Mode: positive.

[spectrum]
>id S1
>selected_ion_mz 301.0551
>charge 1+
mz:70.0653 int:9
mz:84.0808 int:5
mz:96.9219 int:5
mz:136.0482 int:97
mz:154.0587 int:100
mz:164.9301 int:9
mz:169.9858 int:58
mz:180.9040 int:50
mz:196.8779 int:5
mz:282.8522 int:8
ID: By mass alone: 84.0808 C5H10N+, 70.0653 C4H8N+. Eluted at 0.3 min.

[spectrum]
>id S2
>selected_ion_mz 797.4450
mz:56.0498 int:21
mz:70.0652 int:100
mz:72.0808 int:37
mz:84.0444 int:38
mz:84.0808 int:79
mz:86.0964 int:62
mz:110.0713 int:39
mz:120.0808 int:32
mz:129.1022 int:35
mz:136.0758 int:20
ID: By mass alone: 136.0758 C8H10NO+, 129.1022 C6H13N2O+, 120.0808 C8H10N+, 110.0713 C5H8N3+, 86.0964 C5H12N+, 84.0808 C5H10N+, 84.0444 C4H6NO+, 72.0808 C4H10N+, 70.0652 C4H8N+, 56.0498 C3H6N+. Commonly read as 136.0758 (tyrosine immonium), 120.0808 (phenylalanine immonium), 110.0713 (histidine immonium), though other structures fit. Eluted at 2.5 min.

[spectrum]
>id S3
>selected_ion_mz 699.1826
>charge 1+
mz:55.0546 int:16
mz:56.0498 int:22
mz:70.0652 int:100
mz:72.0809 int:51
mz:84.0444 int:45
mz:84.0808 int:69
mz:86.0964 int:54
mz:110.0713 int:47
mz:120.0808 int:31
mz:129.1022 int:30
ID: Ranked ion formulas (unconfirmed): C36H31N2O13+ 0.11. By mass alone: 129.1022 C6H13N2O+, 120.0808 C8H10N+, 110.0713 C5H8N3+, 86.0964 C5H12N+, 84.0808 C5H10N+, 84.0444 C4H6NO+, 72.0809 C4H10N+, 70.0652 C4H8N+, 56.0498 C3H6N+, 55.0546 C4H7+. Commonly read as 120.0808 (phenylalanine immonium), 110.0713 (histidine immonium), 86.0964 (leucine or isoleucine immonium), though other structures fit. Eluted at 2.4 min.

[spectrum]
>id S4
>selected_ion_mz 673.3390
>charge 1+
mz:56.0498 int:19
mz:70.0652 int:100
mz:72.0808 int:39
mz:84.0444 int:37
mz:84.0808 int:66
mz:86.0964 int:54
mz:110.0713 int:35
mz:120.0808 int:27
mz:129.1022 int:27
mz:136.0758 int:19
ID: Ranked ion formulas (unconfirmed): C28H53N2O16+ 0.28. By mass alone: 136.0758 C8H10NO+, 129.1022 C6H13N2O+, 120.0808 C8H10N+, 110.0713 C5H8N3+, 86.0964 C5H12N+, 84.0808 C5H10N+, 84.0444 C4H6NO+, 72.0808 C4H10N+, 70.0652 C4H8N+, 56.0498 C3H6N+. Commonly read as 136.0758 (tyrosine immonium), 120.0808 (phenylalanine immonium), 110.0713 (histidine immonium), though other structures fit. Eluted at 2.5 min.

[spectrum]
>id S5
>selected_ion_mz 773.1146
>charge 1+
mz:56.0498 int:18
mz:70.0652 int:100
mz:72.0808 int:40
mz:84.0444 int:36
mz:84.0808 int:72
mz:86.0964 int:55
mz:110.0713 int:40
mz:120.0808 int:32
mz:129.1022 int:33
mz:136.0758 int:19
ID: By mass alone: 136.0758 C8H10NO+, 129.1022 C6H13N2O+, 120.0808 C8H10N+, 110.0713 C5H8N3+, 86.0964 C5H12N+, 84.0808 C5H10N+, 84.0444 C4H6NO+, 72.0808 C4H10N+, 70.0652 C4H8N+, 56.0498 C3H6N+. Commonly read as 136.0758 (tyrosine immonium), 120.0808 (phenylalanine immonium), 110.0713 (histidine immonium), though other structures fit. Eluted at 2.5 min.

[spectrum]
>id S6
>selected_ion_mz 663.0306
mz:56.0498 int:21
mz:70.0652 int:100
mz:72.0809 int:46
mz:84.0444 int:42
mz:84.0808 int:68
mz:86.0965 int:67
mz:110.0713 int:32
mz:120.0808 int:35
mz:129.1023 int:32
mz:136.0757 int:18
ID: By mass alone: 136.0757 C8H10NO+, 129.1023 C6H13N2O+, 120.0808 C8H10N+, 110.0713 C5H8N3+, 86.0965 C5H12N+, 84.0808 C5H10N+, 84.0444 C4H6NO+, 72.0809 C4H10N+, 70.0652 C4H8N+, 56.0498 C3H6N+. Commonly read as 136.0757 (tyrosine immonium), 120.0808 (phenylalanine immonium), 110.0713 (histidine immonium), though other structures fit. Eluted at 2.5 min.

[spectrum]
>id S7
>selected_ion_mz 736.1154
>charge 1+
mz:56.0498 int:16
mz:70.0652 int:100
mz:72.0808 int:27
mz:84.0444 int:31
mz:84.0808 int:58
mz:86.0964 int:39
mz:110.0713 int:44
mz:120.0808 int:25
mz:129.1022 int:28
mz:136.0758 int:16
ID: Ranked ion formulas (unconfirmed): C22H30N3O25+ 0.11. By mass alone: 136.0758 C8H10NO+, 129.1022 C6H13N2O+, 120.0808 C8H10N+, 110.0713 C5H8N3+, 86.0964 C5H12N+, 84.0808 C5H10N+, 84.0444 C4H6NO+, 72.0808 C4H10N+, 70.0652 C4H8N+, 56.0498 C3H6N+. Commonly read as 136.0758 (tyrosine immonium), 120.0808 (phenylalanine immonium), 110.0713 (histidine immonium), though other structures fit. Eluted at 2.4 min.

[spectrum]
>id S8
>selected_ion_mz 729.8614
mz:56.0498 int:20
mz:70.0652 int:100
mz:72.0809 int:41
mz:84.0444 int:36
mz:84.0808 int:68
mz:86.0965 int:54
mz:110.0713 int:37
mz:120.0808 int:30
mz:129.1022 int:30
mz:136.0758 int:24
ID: By mass alone: 136.0758 C8H10NO+, 129.1022 C6H13N2O+, 120.0808 C8H10N+, 110.0713 C5H8N3+, 86.0965 C5H12N+, 84.0808 C5H10N+, 84.0444 C4H6NO+, 72.0809 C4H10N+, 70.0652 C4H8N+, 56.0498 C3H6N+. Commonly read as 136.0758 (tyrosine immonium), 120.0808 (phenylalanine immonium), 110.0713 (histidine immonium), though other structures fit. Eluted at 2.5 min.

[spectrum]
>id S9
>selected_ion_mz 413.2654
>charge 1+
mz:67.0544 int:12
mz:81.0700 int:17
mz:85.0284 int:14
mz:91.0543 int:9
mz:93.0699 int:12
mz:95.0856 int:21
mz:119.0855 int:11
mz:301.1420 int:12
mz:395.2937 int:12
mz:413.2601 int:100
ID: By mass alone: 119.0855 C9H11+, 95.0856 C7H11+, 93.0699 C7H9+, 91.0543 C7H7+, 85.0284 C4H5O2+, 81.0700 C6H9+, 67.0544 C5H7+. Commonly read as 91.0543 (benzyl or tropylium), though other structures fit. Eluted at 2.6 min.

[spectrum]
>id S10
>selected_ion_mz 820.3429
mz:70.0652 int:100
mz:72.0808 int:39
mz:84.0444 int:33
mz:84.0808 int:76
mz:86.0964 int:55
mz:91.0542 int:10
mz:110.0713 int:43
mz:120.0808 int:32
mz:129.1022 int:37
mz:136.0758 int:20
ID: By mass alone: 136.0758 C8H10NO+, 129.1022 C6H13N2O+, 120.0808 C8H10N+, 110.0713 C5H8N3+, 91.0542 C7H7+, 86.0964 C5H12N+, 84.0808 C5H10N+, 84.0444 C4H6NO+, 72.0808 C4H10N+, 70.0652 C4H8N+. Commonly read as 136.0758 (tyrosine immonium), 120.0808 (phenylalanine immonium), 110.0713 (histidine immonium), though other structures fit. Eluted at 2.5 min.

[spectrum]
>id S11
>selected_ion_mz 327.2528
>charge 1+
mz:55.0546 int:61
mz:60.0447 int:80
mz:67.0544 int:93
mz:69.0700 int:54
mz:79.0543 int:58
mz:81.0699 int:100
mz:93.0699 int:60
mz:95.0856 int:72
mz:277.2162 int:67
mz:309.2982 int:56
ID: Ion C19H35O4+, likely [M+H]+ of C19H34O4; structure open. Likely class: Fatty Acyls. Eluted at 2.8 min.
Fragment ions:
55.0546: C4H7+
67.0544: C5H7+
69.0700: C5H9+
79.0543: C6H7+
81.0699: C6H9+
93.0699: C7H9+
95.0856: C7H11+
277.2162: C18H29O2+ loss of CH6O2

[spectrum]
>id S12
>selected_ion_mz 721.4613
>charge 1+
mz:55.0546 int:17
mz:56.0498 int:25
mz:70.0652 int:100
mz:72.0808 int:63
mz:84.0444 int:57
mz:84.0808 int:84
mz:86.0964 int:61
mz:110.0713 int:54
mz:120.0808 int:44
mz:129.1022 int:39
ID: By mass alone: 129.1022 C6H13N2O+, 120.0808 C8H10N+, 110.0713 C5H8N3+, 86.0964 C5H12N+, 84.0808 C5H10N+, 84.0444 C4H6NO+, 72.0808 C4H10N+, 70.0652 C4H8N+, 56.0498 C3H6N+, 55.0546 C4H7+. Commonly read as 120.0808 (phenylalanine immonium), 110.0713 (histidine immonium), 86.0964 (leucine or isoleucine immonium), though other structures fit. Eluted at 2.4 min.

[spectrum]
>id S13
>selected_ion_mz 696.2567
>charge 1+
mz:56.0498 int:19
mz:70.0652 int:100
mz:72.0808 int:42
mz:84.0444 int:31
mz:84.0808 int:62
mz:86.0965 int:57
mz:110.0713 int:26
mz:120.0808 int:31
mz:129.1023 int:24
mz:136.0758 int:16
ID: Ranked ion formulas (unconfirmed): C26H42N5O17+ 0.28. By mass alone: 136.0758 C8H10NO+, 129.1023 C6H13N2O+, 120.0808 C8H10N+, 110.0713 C5H8N3+, 86.0965 C5H12N+, 84.0808 C5H10N+, 84.0444 C4H6NO+, 72.0808 C4H10N+, 70.0652 C4H8N+, 56.0498 C3H6N+. Commonly read as 136.0758 (tyrosine immonium), 120.0808 (phenylalanine immonium), 110.0713 (histidine immonium), though other structures fit. Eluted at 2.5 min.

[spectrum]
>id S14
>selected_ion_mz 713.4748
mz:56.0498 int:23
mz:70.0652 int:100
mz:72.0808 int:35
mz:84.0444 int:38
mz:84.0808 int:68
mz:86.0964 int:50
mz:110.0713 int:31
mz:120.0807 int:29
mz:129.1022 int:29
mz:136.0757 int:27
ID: By mass alone: 136.0757 C8H10NO+, 129.1022 C6H13N2O+, 120.0807 C8H10N+, 110.0713 C5H8N3+, 86.0964 C5H12N+, 84.0808 C5H10N+, 84.0444 C4H6NO+, 72.0808 C4H10N+, 70.0652 C4H8N+, 56.0498 C3H6N+. Commonly read as 136.0757 (tyrosine immonium), 120.0807 (phenylalanine immonium), 110.0713 (histidine immonium), though other structures fit. Eluted at 2.5 min.

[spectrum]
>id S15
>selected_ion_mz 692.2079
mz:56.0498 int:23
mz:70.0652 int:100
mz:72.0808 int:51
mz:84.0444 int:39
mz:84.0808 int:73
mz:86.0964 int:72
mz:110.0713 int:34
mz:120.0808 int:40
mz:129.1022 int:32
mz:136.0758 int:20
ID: Ranked ion formulas (unconfirmed): C34H34N3O13+ 0.18. By mass alone: 136.0758 C8H10NO+, 129.1022 C6H13N2O+, 120.0808 C8H10N+, 110.0713 C5H8N3+, 86.0964 C5H12N+, 84.0808 C5H10N+, 84.0444 C4H6NO+, 72.0808 C4H10N+, 70.0652 C4H8N+, 56.0498 C3H6N+. Commonly read as 136.0758 (tyrosine immonium), 120.0808 (phenylalanine immonium), 110.0713 (histidine immonium), though other structures fit. Eluted at 2.5 min.

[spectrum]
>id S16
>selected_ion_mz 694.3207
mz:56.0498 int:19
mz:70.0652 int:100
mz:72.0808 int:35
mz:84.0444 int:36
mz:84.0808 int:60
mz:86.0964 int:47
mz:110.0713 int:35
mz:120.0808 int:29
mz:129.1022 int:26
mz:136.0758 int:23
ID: By mass alone: 136.0758 C8H10NO+, 129.1022 C6H13N2O+, 120.0808 C8H10N+, 110.0713 C5H8N3+, 86.0964 C5H12N+, 84.0808 C5H10N+, 84.0444 C4H6NO+, 72.0808 C4H10N+, 70.0652 C4H8N+, 56.0498 C3H6N+. Commonly read as 136.0758 (tyrosine immonium), 120.0808 (phenylalanine immonium), 110.0713 (histidine immonium), though other structures fit. Eluted at 2.5 min.

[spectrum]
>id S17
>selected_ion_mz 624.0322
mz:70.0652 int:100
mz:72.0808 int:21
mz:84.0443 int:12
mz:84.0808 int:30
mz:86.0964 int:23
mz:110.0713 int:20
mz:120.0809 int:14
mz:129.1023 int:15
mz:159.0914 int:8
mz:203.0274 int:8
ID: By mass alone: 159.0914 C10H11N2+, 129.1023 C6H13N2O+, 120.0809 C8H10N+, 110.0713 C5H8N3+, 86.0964 C5H12N+, 84.0808 C5H10N+, 84.0443 C4H6NO+, 72.0808 C4H10N+, 70.0652 C4H8N+. Commonly read as 110.0713 (histidine immonium), 84.0808 (lysine or pipecolate immonium), 70.0652 (proline immonium), though other structures fit. Eluted at 2.4 min.

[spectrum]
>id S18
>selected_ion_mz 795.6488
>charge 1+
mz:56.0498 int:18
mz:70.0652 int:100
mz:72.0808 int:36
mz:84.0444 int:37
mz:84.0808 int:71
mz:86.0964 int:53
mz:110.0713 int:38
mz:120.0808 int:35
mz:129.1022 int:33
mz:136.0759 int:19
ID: By mass alone: 136.0759 C8H10NO+, 129.1022 C6H13N2O+, 120.0808 C8H10N+, 110.0713 C5H8N3+, 86.0964 C5H12N+, 84.0808 C5H10N+, 84.0444 C4H6NO+, 72.0808 C4H10N+, 70.0652 C4H8N+, 56.0498 C3H6N+. Commonly read as 136.0759 (tyrosine immonium), 120.0808 (phenylalanine immonium), 110.0713 (histidine immonium), though other structures fit. Eluted at 2.6 min.

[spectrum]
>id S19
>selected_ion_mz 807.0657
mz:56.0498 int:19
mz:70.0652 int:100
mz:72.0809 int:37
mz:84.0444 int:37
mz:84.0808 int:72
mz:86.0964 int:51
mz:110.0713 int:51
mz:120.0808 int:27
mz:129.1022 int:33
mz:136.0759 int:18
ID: By mass alone: 136.0759 C8H10NO+, 129.1022 C6H13N2O+, 120.0808 C8H10N+, 110.0713 C5H8N3+, 86.0964 C5H12N+, 84.0808 C5H10N+, 84.0444 C4H6NO+, 72.0809 C4H10N+, 70.0652 C4H8N+, 56.0498 C3H6N+. Commonly read as 136.0759 (tyrosine immonium), 120.0808 (phenylalanine immonium), 110.0713 (histidine immonium), though other structures fit. Eluted at 2.4 min.

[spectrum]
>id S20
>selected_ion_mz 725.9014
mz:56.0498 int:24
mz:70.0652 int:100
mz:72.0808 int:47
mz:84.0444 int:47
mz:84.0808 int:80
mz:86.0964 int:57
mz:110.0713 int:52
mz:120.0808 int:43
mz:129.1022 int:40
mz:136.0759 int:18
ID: By mass alone: 136.0759 C8H10NO+, 129.1022 C6H13N2O+, 120.0808 C8H10N+, 110.0713 C5H8N3+, 86.0964 C5H12N+, 84.0808 C5H10N+, 84.0444 C4H6NO+, 72.0808 C4H10N+, 70.0652 C4H8N+, 56.0498 C3H6N+. Commonly read as 136.0759 (tyrosine immonium), 120.0808 (phenylalanine immonium), 110.0713 (histidine immonium), though other structures fit. Eluted at 2.4 min.

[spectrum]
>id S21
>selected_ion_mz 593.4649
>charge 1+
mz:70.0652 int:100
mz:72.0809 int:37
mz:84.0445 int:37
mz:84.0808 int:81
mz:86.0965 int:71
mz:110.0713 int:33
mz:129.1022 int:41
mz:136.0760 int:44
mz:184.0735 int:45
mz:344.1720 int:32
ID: By mass alone: 136.0760 C8H10NO+, 129.1022 C6H13N2O+, 110.0713 C5H8N3+, 86.0965 C5H12N+, 84.0808 C5H10N+, 84.0445 C4H6NO+, 72.0809 C4H10N+, 70.0652 C4H8N+. Commonly read as 136.0760 (tyrosine immonium), 110.0713 (histidine immonium), 84.0808 (lysine or pipecolate immonium), though other structures fit. Eluted at 2.5 min.

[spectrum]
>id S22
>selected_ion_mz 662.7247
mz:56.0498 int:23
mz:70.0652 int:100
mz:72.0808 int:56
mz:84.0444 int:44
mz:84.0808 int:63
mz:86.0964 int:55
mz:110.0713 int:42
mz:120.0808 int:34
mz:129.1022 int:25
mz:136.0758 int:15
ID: By mass alone: 136.0758 C8H10NO+, 129.1022 C6H13N2O+, 120.0808 C8H10N+, 110.0713 C5H8N3+, 86.0964 C5H12N+, 84.0808 C5H10N+, 84.0444 C4H6NO+, 72.0808 C4H10N+, 70.0652 C4H8N+, 56.0498 C3H6N+. Commonly read as 120.0808 (phenylalanine immonium), 110.0713 (histidine immonium), 86.0964 (leucine or isoleucine immonium), though other structures fit. Eluted at 2.5 min.

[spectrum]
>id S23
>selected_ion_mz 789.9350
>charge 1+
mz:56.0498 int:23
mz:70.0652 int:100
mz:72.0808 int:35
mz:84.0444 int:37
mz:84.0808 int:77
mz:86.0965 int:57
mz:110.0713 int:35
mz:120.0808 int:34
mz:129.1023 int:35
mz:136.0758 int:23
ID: By mass alone: 136.0758 C8H10NO+, 129.1023 C6H13N2O+, 120.0808 C8H10N+, 110.0713 C5H8N3+, 86.0965 C5H12N+, 84.0808 C5H10N+, 84.0444 C4H6NO+, 72.0808 C4H10N+, 70.0652 C4H8N+, 56.0498 C3H6N+. Commonly read as 136.0758 (tyrosine immonium), 120.0808 (phenylalanine immonium), 110.0713 (histidine immonium), though other structures fit. Eluted at 2.5 min.

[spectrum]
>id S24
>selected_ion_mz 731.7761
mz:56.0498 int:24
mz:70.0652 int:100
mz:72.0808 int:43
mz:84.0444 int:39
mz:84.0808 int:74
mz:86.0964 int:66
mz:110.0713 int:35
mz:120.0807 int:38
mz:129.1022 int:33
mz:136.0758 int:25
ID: Ranked ion formulas (unconfirmed): C49H99N2O+ 0.24. By mass alone: 136.0758 C8H10NO+, 129.1022 C6H13N2O+, 120.0807 C8H10N+, 110.0713 C5H8N3+, 86.0964 C5H12N+, 84.0808 C5H10N+, 84.0444 C4H6NO+, 72.0808 C4H10N+, 70.0652 C4H8N+, 56.0498 C3H6N+. Commonly read as 136.0758 (tyrosine immonium), 120.0807 (phenylalanine immonium), 110.0713 (histidine immonium), though other structures fit. Eluted at 2.5 min.

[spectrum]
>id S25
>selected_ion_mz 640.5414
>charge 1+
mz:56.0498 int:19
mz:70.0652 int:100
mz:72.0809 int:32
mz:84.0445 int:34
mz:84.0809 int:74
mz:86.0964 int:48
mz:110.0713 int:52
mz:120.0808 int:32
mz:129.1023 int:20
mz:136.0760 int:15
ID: Ranked ion formulas (unconfirmed): C40H70N3O3+ 0.11. By mass alone: 136.0760 C8H10NO+, 129.1023 C6H13N2O+, 120.0808 C8H10N+, 110.0713 C5H8N3+, 86.0964 C5H12N+, 84.0809 C5H10N+, 84.0445 C4H6NO+, 72.0809 C4H10N+, 70.0652 C4H8N+, 56.0498 C3H6N+. Commonly read as 136.0760 (tyrosine immonium), 120.0808 (phenylalanine immonium), 110.0713 (histidine immonium), though other structures fit. Eluted at 2.5 min.

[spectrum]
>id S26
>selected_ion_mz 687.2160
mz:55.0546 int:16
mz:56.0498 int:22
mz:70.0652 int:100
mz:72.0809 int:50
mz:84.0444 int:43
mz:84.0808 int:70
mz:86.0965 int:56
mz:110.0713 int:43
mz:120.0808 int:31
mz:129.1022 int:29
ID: Tentatively CC1(C)SC(C(NC(=O)Cc2ccccc2)C(=O)N2C(C(NC(=O)Cc3ccccc3)C(=O)O)SC(C)(C)C2C(=O)O)NC1C(=O)O or a related isomer (C32H38N4O9S2, [M+H]+). A better scan would help confirm this. Eluted at 2.5 min.
Fragment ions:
55.0546: C4H7+
56.0498: C3H6N+
70.0652: C4H8N+
72.0809: C4H10N+
84.0444: C4H6NO+
84.0808: C5H10N+
86.0965: C5H12N+
110.0713: C5H8N3+
120.0808: C8H10N+
129.1022: C6H13N2O+
Candidates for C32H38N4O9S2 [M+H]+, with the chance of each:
CC1(C)SC(C(NC(=O)Cc2ccccc2)C(=O)N2C(C(NC(=O)Cc3ccccc3)C(=O)O)SC(C)(C)C2C(=O)O)NC1C(=O)O (61%)
none of these (39%)

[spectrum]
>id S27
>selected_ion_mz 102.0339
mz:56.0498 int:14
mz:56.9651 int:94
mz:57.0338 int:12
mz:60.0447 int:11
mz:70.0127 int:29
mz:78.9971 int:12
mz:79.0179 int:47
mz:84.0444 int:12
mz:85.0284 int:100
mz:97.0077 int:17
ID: Unknown. Eluted at 1.5 min.

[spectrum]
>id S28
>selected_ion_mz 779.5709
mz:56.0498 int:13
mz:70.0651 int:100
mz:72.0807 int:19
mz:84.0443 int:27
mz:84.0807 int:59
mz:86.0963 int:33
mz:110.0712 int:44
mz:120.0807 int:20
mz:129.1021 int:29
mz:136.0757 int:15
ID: By mass alone: 136.0757 C8H10NO+, 129.1021 C6H13N2O+, 120.0807 C8H10N+, 110.0712 C5H8N3+, 86.0963 C5H12N+, 84.0807 C5H10N+, 84.0443 C4H6NO+, 72.0807 C4H10N+, 70.0651 C4H8N+, 56.0498 C3H6N+. Commonly read as 120.0807 (phenylalanine immonium), 110.0712 (histidine immonium), 86.0963 (leucine or isoleucine immonium), though other structures fit. Eluted at 2.4 min.

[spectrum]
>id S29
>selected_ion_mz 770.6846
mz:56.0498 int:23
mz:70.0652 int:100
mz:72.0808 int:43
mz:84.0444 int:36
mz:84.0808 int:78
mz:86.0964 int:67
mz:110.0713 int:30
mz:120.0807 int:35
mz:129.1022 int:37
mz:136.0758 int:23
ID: By mass alone: 136.0758 C8H10NO+, 129.1022 C6H13N2O+, 120.0807 C8H10N+, 110.0713 C5H8N3+, 86.0964 C5H12N+, 84.0808 C5H10N+, 84.0444 C4H6NO+, 72.0808 C4H10N+, 70.0652 C4H8N+, 56.0498 C3H6N+. Commonly read as 136.0758 (tyrosine immonium), 120.0807 (phenylalanine immonium), 110.0713 (histidine immonium), though other structures fit. Eluted at 2.5 min.

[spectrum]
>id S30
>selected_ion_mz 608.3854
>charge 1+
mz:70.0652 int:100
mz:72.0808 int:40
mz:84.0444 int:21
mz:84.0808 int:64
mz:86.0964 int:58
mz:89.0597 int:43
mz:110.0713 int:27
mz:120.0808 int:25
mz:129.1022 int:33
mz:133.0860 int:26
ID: Ion formula probably C26H58NO14+. Eluted at 2.3 min.
Fragment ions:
89.0597: C4H9O2+
133.0860: C6H13O3+

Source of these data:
Species: Mus musculus
MS platform: Q Exactive
Preparation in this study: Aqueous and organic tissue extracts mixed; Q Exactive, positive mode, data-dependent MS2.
Extract: aqueous and organic extracts mixed
Material: oesophagus tissue
Method: Q Exactive, positive mode, ddMS2
Title: Mice GIMap Oesophagus Positive
